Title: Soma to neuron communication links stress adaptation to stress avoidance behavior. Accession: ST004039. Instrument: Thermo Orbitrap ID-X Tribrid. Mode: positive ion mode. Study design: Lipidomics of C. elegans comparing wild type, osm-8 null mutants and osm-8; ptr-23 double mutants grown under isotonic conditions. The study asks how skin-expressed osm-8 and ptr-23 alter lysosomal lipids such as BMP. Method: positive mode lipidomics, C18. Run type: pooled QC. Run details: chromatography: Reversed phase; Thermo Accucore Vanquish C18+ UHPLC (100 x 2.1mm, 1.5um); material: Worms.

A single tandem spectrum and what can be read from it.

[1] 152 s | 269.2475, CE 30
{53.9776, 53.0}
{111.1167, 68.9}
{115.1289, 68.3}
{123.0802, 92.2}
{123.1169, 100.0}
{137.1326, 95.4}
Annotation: Ion formula probably C17H33O2+. The spectrum may be mixed.
Structure candidates for C17H32O2 [M+H]+, most likely first: 10% 7-Methyl-Z-tetradecen-1-ol acetate, CCCCCC=CC(C)CCCCCCOC(C)=O; 8% 3-heptyl-4-hexyl-3,6-dihydro-1,2-dioxine, CCCCCCCC1OOCC=C1CCCCCC; 6% CCOCOC1CCCC2C1C(C)(C)C(C)C2(C)C; 76% none of these
Annotated peaks: 111.1167 = C8H15+; 123.0802 = C8H11O+; 123.1169 = C9H15+; 137.1326 = C10H17+
